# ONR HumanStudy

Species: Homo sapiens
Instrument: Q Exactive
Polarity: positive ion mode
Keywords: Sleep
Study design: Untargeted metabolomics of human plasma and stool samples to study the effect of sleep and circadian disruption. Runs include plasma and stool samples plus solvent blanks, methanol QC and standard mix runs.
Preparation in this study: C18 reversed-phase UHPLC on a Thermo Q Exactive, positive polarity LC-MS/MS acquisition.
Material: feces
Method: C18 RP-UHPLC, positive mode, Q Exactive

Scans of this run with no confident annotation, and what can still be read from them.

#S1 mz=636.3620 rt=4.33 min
55.055	10	C4H7+
81.070	15	C6H9+
83.086	13	C6H11+
93.071	9	C7H9+
95.086	21	C7H11+
97.101	33	C7H13+
107.085	16	C8H11+
109.102	11	C8H13+
119.087	9	C9H11+
121.103	11
123.081	29
125.096	60
135.082	10
141.093	11
149.098	11
151.075	29	C9H11O2+
153.093	12
155.108	9
171.104	10
189.112	51	C9H17O4+
225.115	9
227.128	100	C12H19O4+
228.135	14
245.138	33	C12H21O5+
397.230	11
413.215	22	C21H33O8+
415.232	17	C21H35O8+
431.236	12
-> Ion formula probably C30H54NO13+.

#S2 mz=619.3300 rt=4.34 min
55.055	13	C4H7+
67.055	16	C5H7+
81.070	19	C6H9+
83.086	25	C6H11+
93.070	16	C7H9+
95.085	27	C7H11+
97.066	14	C6H9O+
97.101	46	C7H13+
107.085	27	C8H11+
109.101	16	C8H13+
111.081	16	C7H11O+
123.081	42
125.096	72
133.103	14
135.081	14
149.098	13
151.075	27	C9H11O2+
153.091	19	C9H13O2+
171.104	12
189.112	54	C9H17O4+
213.116	18
227.128	100	C12H19O4+
228.134	12
245.138	43	C12H21O5+
397.224	14	C21H33O7+
413.216	18	C21H33O8+
415.240	14
447.355	12
-> Ion formula probably C30H51O13+.

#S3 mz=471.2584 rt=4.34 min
67.055	6	C5H7+
79.054	5	C6H7+
81.070	8	C6H9+
83.086	8	C6H11+
93.070	9	C7H9+
95.085	12	C7H11+
97.101	16	C7H13+
99.044	5	C5H7O2+
107.086	12	C8H11+
109.101	5	C8H13+
119.085	5	C9H11+
121.101	6
125.096	25
135.081	4
135.117	17	C10H15+
137.133	7	C10H17+
145.101	9	C11H13+
163.112	29	C11H15O+
171.102	5	C9H15O3+
181.123	6	C11H17O2+
189.112	20	C9H17O4+
227.128	100	C12H19O4+
228.131	15
245.138	24	C12H21O5+
283.153	6	C15H23O5+
447.347	5
453.248	16	C24H37O8+ (H2O lost)
454.252	6
-> C24H39O9+; most likely C24H38O9 as [M+H]+. No structure assigned. (p = 0.83)

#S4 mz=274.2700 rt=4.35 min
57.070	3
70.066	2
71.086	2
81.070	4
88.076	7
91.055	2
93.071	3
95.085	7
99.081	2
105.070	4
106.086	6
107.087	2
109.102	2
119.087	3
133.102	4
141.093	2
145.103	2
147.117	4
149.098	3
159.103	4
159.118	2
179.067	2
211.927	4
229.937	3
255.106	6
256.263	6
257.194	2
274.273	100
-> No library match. No formula scored well. Fragments with one fitting formula: 71.086 C5H11+, 70.066 C4H8N+, 57.070 C4H9+.

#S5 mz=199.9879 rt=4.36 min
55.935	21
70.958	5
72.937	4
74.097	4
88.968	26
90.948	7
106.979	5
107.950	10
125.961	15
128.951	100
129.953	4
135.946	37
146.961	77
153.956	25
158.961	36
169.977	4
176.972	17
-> Reads as inorganic or metal-containing ion. (p = 0.80)

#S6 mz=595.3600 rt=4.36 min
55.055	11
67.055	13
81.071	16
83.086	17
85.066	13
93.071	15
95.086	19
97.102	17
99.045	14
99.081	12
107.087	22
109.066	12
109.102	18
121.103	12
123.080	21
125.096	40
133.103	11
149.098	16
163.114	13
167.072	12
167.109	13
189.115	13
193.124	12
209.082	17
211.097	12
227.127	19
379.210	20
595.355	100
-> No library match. No formula scored well. Fragments with one fitting formula: 109.102 C8H13+, 107.087 C8H11+, 99.081 C6H11O+, 99.045 C5H7O2+, 97.102 C7H13+, 95.086 C7H11+, 93.071 C7H9+, 85.066 C5H9O+, 83.086 C6H11+, 81.071 C6H9+, 67.055 C5H7+, 55.055 C4H7+.

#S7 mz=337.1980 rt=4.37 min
67.055	60	C5H7+
71.086	99	C5H11+
81.070	96	C6H9+
83.086	51	C6H11+
85.065	54	C5H9O+
93.070	66	C7H9+
95.050	48	C6H7O+
95.085	100	C7H11+
97.102	48	C7H13+
99.080	96	C6H11O+
107.049	78	C7H7O+
107.085	89	C8H11+
109.065	61	C7H9O+
109.101	58	C8H13+
111.082	49	C7H11O+
119.087	55
121.101	62
123.081	82
125.096	68
133.101	56	C10H13+
149.096	69
151.114	55
153.093	51
163.112	53	C11H15O+
195.102	66	C11H15O3+
221.117	62	C13H17O3+
293.215	88
319.195	82
-> Ion formula C19H29O5+; adduct and structure open. A better scan would help confirm this. (p = 0.91)

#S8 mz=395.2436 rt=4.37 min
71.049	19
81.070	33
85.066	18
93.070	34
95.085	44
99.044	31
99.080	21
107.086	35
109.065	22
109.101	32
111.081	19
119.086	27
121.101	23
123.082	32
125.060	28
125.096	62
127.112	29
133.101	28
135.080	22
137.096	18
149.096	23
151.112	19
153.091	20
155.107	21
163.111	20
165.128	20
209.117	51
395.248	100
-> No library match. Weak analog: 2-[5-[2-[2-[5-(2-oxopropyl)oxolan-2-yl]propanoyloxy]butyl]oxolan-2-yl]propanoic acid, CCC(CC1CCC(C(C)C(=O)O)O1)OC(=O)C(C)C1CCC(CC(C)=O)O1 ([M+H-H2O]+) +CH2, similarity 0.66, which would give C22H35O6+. Tentative formulas, best first: C22H35O6+ (95% of fragment height). Fragments with one fitting formula: 133.101 C10H13+, 119.086 C9H11+, 109.101 C8H13+, 107.086 C8H11+, 95.085 C7H11+, 93.070 C7H9+, 85.066 C5H9O+, 81.070 C6H9+.

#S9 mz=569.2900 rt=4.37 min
81.071	30	C6H9+
83.086	43	C6H11+
93.070	36	C7H9+
95.050	27	C6H7O+
95.085	45	C7H11+
97.065	34	C6H9O+
97.101	48	C7H13+
107.085	55	C8H11+
109.065	28	C7H9O+
109.101	35	C8H13+
111.081	42	C7H11O+
119.086	34	C9H11+
121.101	32
123.082	34
125.096	100
127.077	25
133.103	25
139.076	28	C8H11O2+
143.107	33	C8H15O2+
149.098	31
153.093	38
163.112	29	C11H15O+
165.093	26
183.101	30
189.115	50
211.094	39	C9H16NaO4+
227.127	75	C12H19O4+
381.188	50
-> Ion formula probably C27H46NaO11+.

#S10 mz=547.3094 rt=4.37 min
55.055	19	C4H7+
67.055	16	C5H7+
69.070	26	C5H9+
81.070	22	C6H9+
83.085	39	C6H11+
93.071	17	C7H9+
95.086	21	C7H11+
97.065	20	C6H9O+
97.101	57	C7H13+
107.085	25	C8H11+
109.101	18	C8H13+
111.080	30	C7H11O+
123.081	17
125.060	15	C7H9O2+
125.096	100
129.091	14	C7H13O2+
143.071	37	C7H11O3+
143.107	15	C8H15O2+
153.091	18	C9H13O2+
171.102	18	C9H15O3+
175.099	27
189.112	71	C9H17O4+
199.097	20	C10H15O4+
213.112	31	C11H17O4+
227.128	81	C12H19O4+
245.138	48	C12H21O5+
341.195	20	C18H29O6+
369.227	20	C20H33O6+
-> Ion formula probably C27H47O11+.

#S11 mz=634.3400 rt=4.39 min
55.055	9	C4H7+
67.055	6	C5H7+
81.070	10	C6H9+
83.086	13	C6H11+
93.070	10	C7H9+
95.085	8	C7H11+
97.101	27	C7H13+
107.085	15	C8H11+
111.080	12	C7H11O+
121.101	7
123.081	9
125.096	48
135.081	9
139.075	54	C8H11O2+
153.091	10	C9H13O2+
167.070	28	C9H11O3+
171.101	10	C9H15O3+
189.112	40	C9H17O4+
213.111	8	C11H17O4+
227.128	100	C12H19O4+
228.131	13
245.138	18	C12H21O5+
397.222	14	C21H33O7+
411.201	23	C21H31O8+
415.233	25	C21H35O8+
429.210	11	C21H33O9+
447.355	6
581.310	10
-> Ion formula probably C30H52NO13+. (p = 0.69)

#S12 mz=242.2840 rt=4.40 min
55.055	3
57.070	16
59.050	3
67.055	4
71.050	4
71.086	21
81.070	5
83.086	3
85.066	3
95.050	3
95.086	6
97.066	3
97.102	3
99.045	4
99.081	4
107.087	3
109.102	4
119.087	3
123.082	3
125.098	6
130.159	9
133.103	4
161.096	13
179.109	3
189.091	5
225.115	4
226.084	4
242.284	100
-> Ion formula probably C16H36N+.

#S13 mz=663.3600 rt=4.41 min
67.054	16	C5H7+
79.055	11	C6H7+
81.071	13	C6H9+
83.086	21	C6H11+
93.071	12	C7H9+
95.086	10	C7H11+
97.066	10	C6H9O+
97.101	60	C7H13+
107.086	26	C8H11+
109.103	12	C8H13+
121.101	29
123.082	11
125.096	80
131.087	11	C10H11+
135.081	17
149.098	19
153.093	10
167.109	16
171.102	16	C9H15O3+
185.119	11
189.112	61	C9H17O4+
213.115	10
227.127	100	C12H19O4+
228.130	17
245.137	27	C12H21O5+
415.231	20	C21H35O8+
457.253	11
475.256	17	C23H39O10+
-> C32H55O14+; most likely C32H54O14 as [M+H]+. No structure assigned. (p = 0.88)

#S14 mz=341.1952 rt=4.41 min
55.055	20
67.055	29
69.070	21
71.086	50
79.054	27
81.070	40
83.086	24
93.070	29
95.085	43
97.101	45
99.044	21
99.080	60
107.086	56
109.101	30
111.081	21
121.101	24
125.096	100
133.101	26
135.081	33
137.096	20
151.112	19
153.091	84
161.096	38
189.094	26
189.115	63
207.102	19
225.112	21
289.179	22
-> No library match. No formula scored well. Fragments with one fitting formula: 133.101 C10H13+, 109.101 C8H13+, 107.086 C8H11+, 97.101 C7H13+, 95.085 C7H11+, 93.070 C7H9+, 83.086 C6H11+, 81.070 C6H9+, 79.054 C6H7+, 71.086 C5H11+, 69.070 C5H9+, 67.055 C5H7+, 55.055 C4H7+.

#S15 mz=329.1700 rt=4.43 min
55.055	17	C4H7+
67.055	27	C5H7+
69.070	23	C5H9+
71.086	18	C5H11+
79.054	19	C6H7+
81.070	45	C6H9+
83.086	21	C6H11+
85.101	25	C6H13+
93.070	45	C7H9+
95.085	57	C7H11+
97.101	22	C7H13+
99.080	23	C6H11O+
107.085	35	C8H11+
109.101	35	C8H13+
111.080	16	C7H11O+
113.096	37	C7H13O+
119.087	16	C9H11+
121.101	39
123.080	18
125.096	39
133.101	16	C10H13+
139.112	19	C9H15O+
147.117	17	C11H15+
149.096	16
277.220	34
293.215	23
295.231	40
329.171	100	C18H26NaO4+ (precursor)
-> Ion formula probably C18H26NaO4+. (p = 0.50)

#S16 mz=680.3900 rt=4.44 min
67.055	16	C5H7+
81.070	14	C6H9+
83.086	23	C6H11+
93.071	17	C7H9+
95.086	9	C7H11+
97.101	43	C7H13+
107.085	31	C8H11+
111.082	9	C7H11O+
119.087	14	C9H11+
121.103	17
123.081	9
125.096	80
133.102	9	C10H13+
135.082	16
149.098	22
153.093	19
167.109	19
171.103	14	C9H15O3+
189.112	71	C9H17O4+
213.115	20
227.128	100	C12H19O4+
228.134	15
245.137	31	C12H21O5+
397.224	14	C21H33O7+
415.240	21
447.353	15
457.251	16
475.263	20
-> Ion formula probably C32H58NO14+. A better scan would help confirm this. (p = 0.69)

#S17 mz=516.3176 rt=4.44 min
81.070	43	C6H9+
93.070	44	C7H9+
95.050	36	C6H7O+
95.085	55	C7H11+
97.065	44	C6H9O+
97.101	46	C7H13+
99.044	52	C5H7O2+
105.070	36	C8H9+
107.086	63	C8H11+
109.065	42	C7H9O+
109.101	48	C8H13+
111.080	48	C7H11O+
119.086	34	C9H11+
121.101	46
123.081	40
125.096	100
133.101	35	C10H13+
135.081	34
149.096	59
151.112	41	C10H15O+
153.093	37
163.112	33	C11H15O+
167.109	60
183.103	39	C10H15O3+
193.123	32	C12H17O2+
195.102	35	C11H15O3+
227.128	34	C12H19O4+
293.178	75
-> Ion formula probably C26H46NO9+. (p = 0.51)

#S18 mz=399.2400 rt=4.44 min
55.055	29	C4H7+
67.055	58	C5H7+
71.086	42	C5H11+
81.070	45	C6H9+
83.085	48	C6H11+
85.065	24	C5H9O+
93.070	41	C7H9+
95.049	24	C6H7O+
95.085	58	C7H11+
97.101	71	C7H13+
99.044	35	C5H7O2+
99.080	35	C6H11O+
107.085	51	C8H11+
109.101	95	C8H13+
111.080	34	C7H11O+
119.085	33	C9H11+
123.082	28
125.096	100
135.081	22
137.096	25	C9H13O+
153.093	23
155.107	24	C9H15O2+
163.112	22	C11H15O+
189.112	51	C9H17O4+
227.131	29
291.199	22
365.238	24
399.236	29	C21H35O7+ (precursor)
-> C21H35O7+; most likely C21H34O7 as [M+H]+. No structure assigned. A better scan would help confirm this. (p = 0.75)

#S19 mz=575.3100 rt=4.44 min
55.055	17	C4H7+
67.055	12	C5H7+
69.070	11	C5H9+
81.070	14	C6H9+
83.086	58	C6H11+
93.070	13	C7H9+
95.085	12	C7H11+
97.101	34	C7H13+
107.086	17	C8H11+
111.080	43	C7H11O+
123.080	11
125.096	59
139.075	28	C8H11O2+
143.107	13	C8H15O2+
153.091	14	C9H13O2+
157.086	25	C8H13O3+
175.097	54	C8H15O4+
189.112	37	C9H17O4+
213.112	100	C11H17O4+
214.116	11
227.128	68	C12H19O4+
228.131	11
231.126	13
245.138	15	C12H21O5+
369.197	10
383.206	23	C20H31O7+
387.201	15	C19H31O8+
401.216	30	C20H33O8+
-> Ion formula probably C28H47O12+.
